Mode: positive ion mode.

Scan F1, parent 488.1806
107.0495 : 100% C7H7O+; 350.1133 : 42% C19H16N3O4+; 91.0547 : 37% C7H7+; 281.1283 : 32% C17H17N2O2+; 304.1078 : 31% C18H14N3O2+; 322.1183 : 26% C18H16N3O3+; 130.0653 : 24% C9H8N+; 276.1131 : 17% C17H14N3O+; 488.1805 : 17% C27H26N3O6+ (precursor); 244.0715 : 16% C12H10N3O3+; 294.1237 : 14% C17H16N3O2+; 397.1267 : 13% C20H19N3O6+•; 308.1391 : 12% C18H18N3O2+; 120.0446 : 10% C7H6NO+; 175.0740 : 10%; 135.0807 : 9% C9H11O+; 266.1288 : 9% C16H16N3O+; 290.0770 : 9% C13H12N3O5+; 137.0599 : 9% C8H9O2+; 266.1042 : 8% C13H16NO5+; 282.1123 : 8% C17H16NO3+; 218.0924 : 8% C11H12N3O2+
C27H26N3O6+; most likely C27H25N3O6 as [M+H]+. No structure assigned. Elutes at 154 s.

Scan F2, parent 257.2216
240.1959 : 100% C14H26NO2+; 121.0287 : 100%; 122.0321 : 85%; 95.0860 : 20% C7H11+; 257.2230 : 18% C14H29N2O2+ (precursor); 194.1908 : 14% C13H24N+; 69.0705 : 13% C5H9+; 81.0706 : 13% C6H9+; 67.0550 : 12% C5H7+; 55.0550 : 11% C4H7+; 83.0862 : 9% C6H11+; 97.1016 : 9% C7H13+; 121.1014 : 9% C9H13+; 180.0468 : 8%; 93.0704 : 8% C7H9+; 111.0444 : 7% C6H7O2+; 109.1019 : 7% C8H13+; 107.0860 : 7% C8H11+; 57.0707 : 6% C4H9+; 177.1644 : 6% C13H21+; 212.2015 : 6% C13H26NO+; 71.0863 : 6% C5H11+
Best ion formula, uncertain: C14H29N2O2+. Elutes at 154 s.
Possible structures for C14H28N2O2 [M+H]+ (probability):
- tetradecanediamide, NC(=O)CCCCCCCCCCCCC(N)=O: 0.46
- something else: 0.54

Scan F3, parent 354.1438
101.0602 : 100% C5H9O2+; 55.0551 : 77% C4H7+; 111.0444 : 74% C6H7O2+; 318.2146 : 63%; 83.0498 : 57% C5H7O+; 129.0549 : 48% C6H9O3+; 102.0635 : 34%; 91.0548 : 30% C7H7+; 112.0477 : 30%; 336.2250 : 25%; 93.0704 : 25% C7H9+; 71.0862 : 24% C5H11+; 190.1673 : 24%; 56.0584 : 22%; 130.0582 : 21%; 181.0862 : 20% C10H13O3+; 188.0821 : 19% C10H10N3O+; 147.0654 : 19% C6H11O4+; 119.0859 : 18% C9H11+; 182.0896 : 18%; 203.0819 : 18% C11H11N2O2+; 84.0531 : 18%
C19H20N3O4+; most likely C19H19N3O4 as [M+H]+. No structure assigned. A better scan would help confirm this. Elutes at 150 s.

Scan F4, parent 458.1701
308.1394 : 100% C18H18N3O2+; 214.0977 : 64% C12H12N3O+; 97.0402 : 11% C4H5N2O+; 169.0762 : 10% C11H9N2+; 91.0547 : 9% C7H7+; 130.0654 : 8% C9H8N+; 118.0655 : 7% C8H8N+; 186.1029 : 6% C11H12N3+; 291.1129 : 6% C18H15N2O2+; 107.0496 : 5% C7H7O+; 248.1069 : 5% C17H14NO+; 69.0454 : 4%; 145.0760 : 3%; 144.0811 : 3%; 134.0605 : 2%; 119.0498 : 2%
Best ion formula, uncertain: C26H24N3O5+. Elutes at 151 s.

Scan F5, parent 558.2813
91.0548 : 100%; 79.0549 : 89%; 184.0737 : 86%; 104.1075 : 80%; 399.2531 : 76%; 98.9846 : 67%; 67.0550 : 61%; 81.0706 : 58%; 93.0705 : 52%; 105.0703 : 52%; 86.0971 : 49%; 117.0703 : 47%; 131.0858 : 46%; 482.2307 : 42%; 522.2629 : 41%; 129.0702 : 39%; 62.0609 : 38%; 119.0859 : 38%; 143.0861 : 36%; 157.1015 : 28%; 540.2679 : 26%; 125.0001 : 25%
Neutral losses: 2 H2O to 522.2629. Candidate ion formulas, none certain: C27H45NO9P+ (100% of fragment height); C29H40N3O8+ (94% of fragment height). Top candidate: [M+H]+ of C27H44NO9P. If C27H45NO9P+: peaks explained: 522.2629 C27H41NO7P+, 482.2307 C24H37NO7P+, 184.0737 C5H15NO4P+, 157.1015 C12H13+, 143.0861 C11H11+, 131.0858 C10H11+, 129.0702 C10H9+, 125.0001 C2H6O4P+, 119.0859 C9H11+, 117.0703 C9H9+, 105.0703 C8H9+, 104.1075 C5H14NO+, 98.9846 H4O4P+, 93.0705 C7H9+, 91.0548 C7H7+, 86.0971 C5H12N+, 81.0706 C6H9+, 79.0549 C6H7+, 67.0550 C5H7+, 62.0609 C2H8NO+. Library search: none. Elutes at 158 s.

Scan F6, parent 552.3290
184.0736 : 100% C5H15NO4P+; 104.1075 : 83% C5H14NO+; 86.0970 : 49% C5H12N+; 125.0001 : 28% C2H6O4P+; 552.3307 : 15% C26H51NO9P+ (precursor); 60.0816 : 15% C3H10N+; 534.3201 : 13% C26H49NO8P+; 71.0737 : 5%; 98.9846 : 4% H4O4P+; 452.2414 : 3%; 412.2105 : 2%
Tentatively the lipid LPC 18:2;O2 (C26H50NO9P, [M+H]+). Elutes at 156 s.

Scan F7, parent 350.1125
306.1237 : 100% C18H16N3O2+; 278.1288 : 76% C17H16N3O+; 200.0821 : 57% C11H10N3O+; 261.1023 : 33% C17H13N2O+; 173.0712 : 23% C10H9N2O+; 132.0447 : 14% C8H6NO+; 146.0602 : 10% C9H8NO+; 288.1131 : 9% C18H14N3O+; 350.1139 : 9% C19H16N3O4+ (precursor); 115.0546 : 8% C9H7+; 91.0548 : 7% C7H7+; 133.0524 : 6%; 107.0496 : 5% C7H7O+; 144.0446 : 4% C9H6NO+; 160.0633 : 4%; 228.0775 : 3%; 304.1081 : 3%; 134.0603 : 3%; 234.0902 : 2%; 183.0555 : 2%
C19H16N3O4+; most likely C19H15N3O4 as [M+H]+. No structure assigned. Elutes at 157 s.

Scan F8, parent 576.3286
184.0737 : 100% C5H15NO4P+; 104.1075 : 92% C5H14NO+; 86.0970 : 48% C5H12N+; 125.0001 : 29% C2H6O4P+; 60.0816 : 17% C3H10N+; 576.3332 : 15% C28H51NO9P+ (precursor); 558.3211 : 13% C28H49NO8P+; 98.9848 : 7% H4O4P+; 71.0736 : 6%; 476.2415 : 5% C22H39NO8P+; 91.0548 : 5% C7H7+; 79.0549 : 4% C6H7+; 81.0707 : 3%; 435.2737 : 3%; 67.0551 : 3%; 105.0705 : 3%; 93.0705 : 3%; 131.0853 : 3%; 62.0608 : 2%; 117.0703 : 2%; 155.0102 : 2%; 95.0498 : 2%
C28H51NO9P+; most likely C28H50NO9P as [M+H]+. No structure assigned. Class: Glycerophospholipids. Elutes at 159 s.

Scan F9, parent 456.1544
134.0603 : 100% C8H8NO+; 186.0665 : 69% C10H8N3O+; 107.0496 : 60% C7H7O+; 91.0548 : 30% C7H7+; 338.1136 : 29% C18H16N3O4+; 320.1030 : 24% C18H14N3O3+; 310.1187 : 24% C17H16N3O3+; 177.0661 : 15% C9H9N2O2+; 106.0656 : 11% C7H8N+; 292.1081 : 10% C17H14N3O2+; 412.1664 : 10% C25H22N3O3+; 203.0454 : 8% C10H7N2O3+; 410.1501 : 7% C25H20N3O3+; 150.0552 : 6% C8H8NO2+; 307.1080 : 6% C18H15N2O3+; 147.0443 : 5% C9H7O2+; 295.1077 : 5% C17H15N2O3+; 132.0447 : 4% C8H6NO+; 79.0549 : 4% C6H7+; 290.1293 : 4% C18H16N3O+; 119.0494 : 4%; 456.1555 : 4% C26H22N3O5+ (precursor)
Best ion formula, uncertain: C26H22N3O5+. Elutes at 160 s.
Possible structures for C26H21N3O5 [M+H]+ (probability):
- coelenterazine dioxetanone, O=C1OOC1(Cc1ccc(O)cc1)Nc1ncc(-c2ccc(O)cc2)nc1Cc1ccccc1: 0.29
- something else: 0.71

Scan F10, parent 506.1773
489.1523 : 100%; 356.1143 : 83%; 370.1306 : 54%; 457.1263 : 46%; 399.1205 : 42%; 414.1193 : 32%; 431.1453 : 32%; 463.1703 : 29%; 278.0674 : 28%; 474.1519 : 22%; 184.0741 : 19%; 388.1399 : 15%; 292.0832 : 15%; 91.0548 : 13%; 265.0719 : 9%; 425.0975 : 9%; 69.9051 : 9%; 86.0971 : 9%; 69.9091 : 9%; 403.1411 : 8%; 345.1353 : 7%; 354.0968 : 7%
Neutral losses: NH3 to 489.1523. Candidate ion formulas, none certain: C23H28N3O10+ (86% of fragment height). If C23H28N3O10+: peaks explained: 489.1523 C23H25N2O10+, 474.1519 C22H24N3O9+, 457.1263 C22H21N2O9+, 431.1453 C21H23N2O8+, 414.1193 C21H20NO8+, 403.1411 C21H23O8+, 399.1205 C20H19N2O7+, 388.1399 C20H22NO7+, 370.1306 C20H20NO6+, 356.1143 C19H18NO6+, 345.1353 C19H21O6+, 292.0832 C14H14NO6+, 278.0674 C13H12NO6+, 265.0719 C13H13O6+, 91.0548 C7H7+, 86.0971 C5H12N+. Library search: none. Elutes at 151 s.

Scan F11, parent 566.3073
184.0736 : 100%; 86.0970 : 28% C5H12N+; 125.0001 : 18%; 566.3091 : 13% C24H50NNaO10P+ (precursor); 60.0816 : 5% C3H10N+; 104.1075 : 4%; 98.9846 : 3%; 71.0736 : 2%
Best ion formula, uncertain: C24H50NNaO10P+. This ion alone may not settle the call. Elutes at 153 s.

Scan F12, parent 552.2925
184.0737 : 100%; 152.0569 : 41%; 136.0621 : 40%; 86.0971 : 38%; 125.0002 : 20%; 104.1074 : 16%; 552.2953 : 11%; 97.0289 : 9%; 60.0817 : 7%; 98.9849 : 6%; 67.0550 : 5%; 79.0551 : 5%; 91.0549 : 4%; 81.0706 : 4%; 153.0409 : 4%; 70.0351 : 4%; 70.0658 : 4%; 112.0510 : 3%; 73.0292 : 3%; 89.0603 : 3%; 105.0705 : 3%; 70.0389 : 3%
By mass alone: 104.1074 C5H14NO+, 97.0289 C5H5O2+, 86.0971 C5H12N+, 60.0817 C3H10N+. Commonly read as 104.1074 (choline), though other structures fit. No formula scored well. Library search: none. Elutes at 152 s.

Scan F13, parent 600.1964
424.1656 : 100% C26H22N3O3+; 302.1287 : 53% C19H16N3O+; 330.1235 : 15% C20H16N3O2+; 91.0548 : 8% C7H7+; 224.0820 : 6% C13H10N3O+; 261.1022 : 5% C17H13N2O+; 107.0496 : 3%; 115.0545 : 3%; 144.0446 : 3%; 600.1967 : 2% C32H30N3O9+ (precursor)
Tentatively O=C(O)C1OC(Oc2c(Cc3ccc(O)cc3)nc3c(Cc4ccccc4)nc(-c4ccc(O)cc4)cn23)C(O)C(O)C1O or a related isomer (C32H29N3O9, [M+H]+). Elutes at 152 s.
Possible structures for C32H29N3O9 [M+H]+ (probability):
- O=C(O)C1OC(Oc2c(Cc3ccc(O)cc3)nc3c(Cc4ccccc4)nc(-c4ccc(O)cc4)cn23)C(O)C(O)C1O: 0.39
- something else: 0.61

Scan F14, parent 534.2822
375.2529 : 100% C23H35O4+; 91.0547 : 70% C7H7+; 416.1838 : 66% C19H31NO7P+; 98.9847 : 56% H4O4P+; 67.0550 : 56% C5H7+; 79.0549 : 53% C6H7+; 184.0738 : 49% C5H15NO4P+; 117.0703 : 46% C9H9+; 105.0703 : 44% C8H9+; 498.2617 : 43% C25H41NO7P+; 62.0609 : 42% C2H8NO+; 104.1075 : 42% C5H14NO+; 93.0705 : 41% C7H9+; 283.2056 : 40%; 131.0859 : 39% C10H11+; 81.0706 : 37% C6H9+; 301.2164 : 36% C20H29O2+; 71.0863 : 35% C5H11+; 516.2736 : 32% C25H43NO8P+; 119.0858 : 30% C9H11+; 86.0970 : 28% C5H12N+; 293.1747 : 28% C17H25O4+
Tentatively the lipid LPE 20:4;O2 (C25H44NO9P, [M+H]+). Elutes at 158 s.

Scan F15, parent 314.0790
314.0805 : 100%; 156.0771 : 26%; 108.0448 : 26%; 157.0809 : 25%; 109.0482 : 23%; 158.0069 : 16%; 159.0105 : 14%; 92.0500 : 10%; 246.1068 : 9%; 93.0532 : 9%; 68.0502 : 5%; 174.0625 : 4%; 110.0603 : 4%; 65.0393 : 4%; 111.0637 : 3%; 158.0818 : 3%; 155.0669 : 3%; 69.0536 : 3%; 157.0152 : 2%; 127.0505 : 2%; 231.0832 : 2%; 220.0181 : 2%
By mass alone: 156.0771 C6H10N3O2+, 127.0505 C5H7N2O2+, 108.0448 C6H6NO+, 92.0500 C6H6N+, 68.0502 C4H6N+, 65.0393 C5H5+. No formula scored well. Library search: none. Elutes at 152 s.

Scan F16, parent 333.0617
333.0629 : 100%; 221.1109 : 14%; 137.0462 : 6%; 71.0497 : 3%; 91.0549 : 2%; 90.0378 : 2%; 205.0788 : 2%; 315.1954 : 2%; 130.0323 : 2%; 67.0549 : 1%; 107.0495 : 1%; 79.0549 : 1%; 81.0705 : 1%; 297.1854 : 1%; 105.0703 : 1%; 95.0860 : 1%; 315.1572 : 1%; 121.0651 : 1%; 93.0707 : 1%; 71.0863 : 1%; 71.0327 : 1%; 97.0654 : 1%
By mass alone: 105.0703 C8H9+, 97.0654 C6H9O+, 95.0860 C7H11+, 93.0707 C7H9+, 91.0549 C7H7+, 81.0705 C6H9+, 79.0549 C6H7+, 71.0863 C5H11+, 71.0497 C4H7O+, 67.0549 C5H7+. No formula scored well. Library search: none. Elutes at 154 s.

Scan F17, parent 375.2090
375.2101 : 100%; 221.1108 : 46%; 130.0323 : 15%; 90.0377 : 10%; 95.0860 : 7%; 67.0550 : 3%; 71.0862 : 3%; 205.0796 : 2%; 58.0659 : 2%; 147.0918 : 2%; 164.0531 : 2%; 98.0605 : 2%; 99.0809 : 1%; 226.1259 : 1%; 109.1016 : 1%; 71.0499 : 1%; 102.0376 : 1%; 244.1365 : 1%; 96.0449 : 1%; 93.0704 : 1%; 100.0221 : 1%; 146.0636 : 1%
Candidate ion formulas, none certain: C21H31N2O2S+ (100% of fragment height). Top candidate: [M+H]+ of C21H30N2O2S. If C21H31N2O2S+: fragments: 221.1108 C12H17N2S+, 205.0796 C11H13N2S+, 147.0918 C9H11N2+, 130.0323 C5H8NOS+, 95.0860 C7H11+, 90.0377 C3H8NS+, 71.0862 C5H11+, 67.0550 C5H7+, 58.0659 C3H8N+. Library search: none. Elutes at 159 s.

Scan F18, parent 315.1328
212.2012 : 100%; 297.1234 : 100% C17H17N2O3+; 255.1128 : 83% C15H15N2O2+; 240.0894 : 52% C14H12N2O2+•; 227.1181 : 48% C14H15N2O+; 315.1342 : 28% C17H19N2O4+ (precursor); 137.0461 : 22%; 212.0943 : 20% C13H12N2O+•; 269.1289 : 19% C16H17N2O2+; 210.0915 : 14% C14H12NO+; 287.1391 : 10% C16H19N2O3+; 95.0860 : 10% C7H11+; 211.0860 : 9%; 239.0816 : 8% C14H11N2O2+; 71.0863 : 8% C5H11+; 283.1076 : 7% C16H15N2O3+; 81.0705 : 7% C6H9+; 199.1236 : 7% C13H15N2+; 91.0547 : 7% C7H7+; 155.1433 : 6%; 67.0549 : 6% C5H7+; 79.0550 : 6% C6H7+
C17H19N2O4+; most likely C17H18N2O4 as [M+H]+. No structure assigned. Elutes at 154 s.
Possible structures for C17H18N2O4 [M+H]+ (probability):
- C=CC1=C(C)C(=O)NC1=Cc1[nH]c(C=O)c(CCC(=O)O)c1C: 0.26
- C=CC1=C(C)C(=Cc2[nH]c(C=O)c(CCC(=O)O)c2C)NC1=O: 0.18
- something else: 0.56

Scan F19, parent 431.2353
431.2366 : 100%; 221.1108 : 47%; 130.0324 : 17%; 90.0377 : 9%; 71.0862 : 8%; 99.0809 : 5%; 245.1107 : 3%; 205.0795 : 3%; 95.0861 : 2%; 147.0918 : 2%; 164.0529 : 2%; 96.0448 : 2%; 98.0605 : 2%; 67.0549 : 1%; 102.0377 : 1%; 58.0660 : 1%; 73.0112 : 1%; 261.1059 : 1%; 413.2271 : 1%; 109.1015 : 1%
Candidate ion formulas, none certain: C24H35N2O3S+ (100% of fragment height). Top candidate: [M+H]+ of C24H34N2O3S. If C24H35N2O3S+: main product ions: 245.1107 C14H17N2S+, 221.1108 C12H17N2S+, 205.0795 C11H13N2S+, 164.0529 C9H10NS+, 147.0918 C9H11N2+, 130.0324 C5H8NOS+, 99.0809 C6H11O+, 95.0861 C7H11+, 90.0377 C3H8NS+, 71.0862 C5H11+. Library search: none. Elutes at 157 s.

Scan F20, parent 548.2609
184.0737 : 100% C5H15NO4P+; 407.2435 : 57% C23H35O6+; 98.9847 : 51% H4O4P+; 548.2617 : 49% C25H43NO10P+ (precursor); 389.2325 : 48%; 105.0703 : 46% C8H9+; 315.1955 : 42%; 79.0549 : 41% C6H7+; 469.1998 : 40% C23H34O8P+; 86.0970 : 38% C5H12N+; 71.0863 : 38% C5H11+; 91.0548 : 34% C7H7+; 530.2524 : 34% C25H41NO9P+; 67.0549 : 33% C5H7+; 107.0497 : 29% C7H7O+; 95.0859 : 27% C7H11+; 297.1848 : 27%; 99.0809 : 24% C6H11O+; 55.0187 : 24% C3H3O+; 217.1216 : 24%; 81.0706 : 23% C6H9+; 125.0003 : 23% C2H6O4P+
Best ion formula, uncertain: C25H43NO10P+. Elutes at 155 s.

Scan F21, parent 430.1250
125.0155 : 100% C7H6Cl+; 236.0837 : 79% C13H15ClNO+; 180.0576 : 46% C10H11ClN+; 254.0942 : 38% C13H17ClNO2+; 207.0573 : 34% C12H12ClO+; 179.0623 : 34% C11H12Cl+; 238.0993 : 30% C13H17ClNO+; 208.0892 : 18% C12H15ClN+; 220.0886 : 18% C13H15ClN+; 200.1073 : 17% C13H14NO+; 163.0310 : 17% C10H8Cl+; 83.0133 : 13% C4H3O2+; 430.1267 : 13% C19H25ClNO8+ (precursor); 152.0264 : 13% C8H7ClN+; 101.0238 : 12% C4H5O3+; 73.0291 : 9% C3H5O2+; 209.0960 : 9% C15H13O+; 151.0309 : 8% C9H8Cl+; 67.0550 : 7% C5H7+; 201.1152 : 7%; 61.0292 : 6% C2H5O2+; 189.0473 : 5% C12H10Cl+
C19H25ClNO8+; most likely C19H24ClNO8 as [M+H]+. No structure assigned. Elutes at 149 s.
Possible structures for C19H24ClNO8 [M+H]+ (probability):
- CN(OC1OC(C(=O)O)C(O)C(O)C1O)C1(c2ccccc2Cl)CCCCC1=O (in silico): 0.15
- something else: 0.85

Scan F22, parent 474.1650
150.0551 : 100% C8H8NO2+; 134.0603 : 36% C8H8NO+; 252.1019 : 25% C16H14NO2+; 107.0496 : 23% C7H7O+; 95.0497 : 21% C6H7O+; 122.0604 : 17% C7H8NO+; 91.0547 : 16% C7H7+; 428.1605 : 14% C25H22N3O4+; 146.0601 : 7% C9H8NO+; 130.0656 : 7% C9H8N+; 123.0442 : 6% C7H7O2+; 266.1290 : 5% C16H16N3O+; 267.1149 : 5% C16H15N2O2+; 276.1133 : 5% C17H14N3O+; 121.0288 : 4% C7H5O2+; 163.0871 : 4% C9H11N2O+; 204.0773 : 4%; 400.1662 : 4%; 120.0448 : 4%; 456.1595 : 4%; 106.0657 : 4%; 113.0349 : 4%
Best ion formula, uncertain: C26H24N3O6+. Elutes at 149 s.

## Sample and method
Species: Mus musculus
MS platform: Q Exactive Plus
Sample: material: lung tissue; extract: methanol-water then dichloromethane-methanol; method: C8 reverse phase, positive polarity, ddMS2, Q Exactive Plus; treatment: influenza A virus infection; latitude and longitude as deposited: 35.19 N, 97.44 W; health: influenza
Data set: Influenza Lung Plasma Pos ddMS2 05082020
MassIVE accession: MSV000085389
